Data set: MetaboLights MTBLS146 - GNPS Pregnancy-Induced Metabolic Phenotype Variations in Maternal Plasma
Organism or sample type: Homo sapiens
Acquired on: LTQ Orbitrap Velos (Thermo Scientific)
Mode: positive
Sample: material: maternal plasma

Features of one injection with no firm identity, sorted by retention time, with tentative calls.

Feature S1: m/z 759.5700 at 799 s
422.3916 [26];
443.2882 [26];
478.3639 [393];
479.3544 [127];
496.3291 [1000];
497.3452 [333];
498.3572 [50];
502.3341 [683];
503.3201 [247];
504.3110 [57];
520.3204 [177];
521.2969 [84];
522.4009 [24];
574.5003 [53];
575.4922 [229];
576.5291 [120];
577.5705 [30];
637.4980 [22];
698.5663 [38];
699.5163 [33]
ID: Best ion formula, uncertain: C42H81NO8P+. What was isolated is the M+1 isotope of that ion.

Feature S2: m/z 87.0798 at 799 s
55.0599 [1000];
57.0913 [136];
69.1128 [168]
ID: Ion formula C5H11O+; adduct and structure open. This scan alone may not settle the call. Much of the strong signal is not assigned to this ion.

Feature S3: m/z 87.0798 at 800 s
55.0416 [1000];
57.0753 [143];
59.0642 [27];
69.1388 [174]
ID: Ion formula C5H11O+; adduct and structure open. This scan alone may not settle the call. Much of the strong signal is not assigned to this ion.

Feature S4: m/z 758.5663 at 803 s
443.3916 [21];
478.4299 [364];
479.4102 [121] C30H55O4+;
496.4132 [1000] C26H59NO5P+;
497.4071 [301];
498.3031 [61];
502.4158 [691];
503.3823 [238];
504.3568 [57];
520.4375 [172] C32H58NO4+;
521.4033 [63];
574.5696 [32];
575.5690 [197];
576.5931 [89];
698.6320 [30];
699.6306 [31]
ID: Best ion formula, uncertain: C42H81NO8P+. This scan alone may not settle the call.

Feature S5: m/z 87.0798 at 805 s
55.0528 [1000] C4H7+;
57.0414 [113];
59.0968 [20];
69.1050 [154]
ID: Best ion formula, uncertain: C5H11O+.
Possible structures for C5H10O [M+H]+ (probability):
- 2-methylbutanal, CCC(C)C=O, p=0.30
- something else, p=0.70

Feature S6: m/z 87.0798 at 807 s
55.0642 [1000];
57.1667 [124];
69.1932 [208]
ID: Best ion formula, uncertain: C5H11O+. This scan alone may not settle the call. Much of the strong signal is not assigned to this ion.

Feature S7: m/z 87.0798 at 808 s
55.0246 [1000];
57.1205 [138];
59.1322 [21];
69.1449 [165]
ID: Best ion formula, uncertain: C5H11O+. This scan alone may not settle the call. Much of the strong signal is not assigned to this ion.

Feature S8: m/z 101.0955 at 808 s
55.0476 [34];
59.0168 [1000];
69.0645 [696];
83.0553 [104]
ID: Ion formula C6H13O+; adduct and structure open. This scan alone may not settle the call. Much of the strong signal is not assigned to this ion.

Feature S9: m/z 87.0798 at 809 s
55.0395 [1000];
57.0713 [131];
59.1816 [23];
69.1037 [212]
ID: Best ion formula, uncertain: C5H11O+. This scan alone may not settle the call. Much of the strong signal is not assigned to this ion.

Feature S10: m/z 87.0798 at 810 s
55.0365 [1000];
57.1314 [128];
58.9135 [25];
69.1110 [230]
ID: Ion formula C5H11O+; adduct and structure open. This scan alone may not settle the call. Much of the strong signal is not assigned to this ion.

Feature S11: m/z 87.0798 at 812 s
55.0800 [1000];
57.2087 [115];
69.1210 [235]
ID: Ion formula C5H11O+; adduct and structure open. This scan alone may not settle the call. Much of the strong signal is not assigned to this ion.

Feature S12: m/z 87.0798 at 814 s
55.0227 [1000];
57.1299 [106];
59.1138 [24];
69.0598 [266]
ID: Best ion formula, uncertain: C5H11O+. This scan alone may not settle the call. Much of the strong signal is not assigned to this ion.

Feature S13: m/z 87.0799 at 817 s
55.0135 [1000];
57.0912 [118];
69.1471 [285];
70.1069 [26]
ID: Best ion formula, uncertain: C5H11O+. This scan alone may not settle the call. Much of the strong signal is not assigned to this ion.

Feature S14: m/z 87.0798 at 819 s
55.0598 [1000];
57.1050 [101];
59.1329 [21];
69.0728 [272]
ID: Best ion formula, uncertain: C5H11O+. Much of the strong signal is not assigned to this ion.

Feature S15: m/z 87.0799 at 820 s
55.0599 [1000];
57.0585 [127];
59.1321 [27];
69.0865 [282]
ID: Ion formula C5H11O+; adduct and structure open. This scan alone may not settle the call. Much of the strong signal is not assigned to this ion.
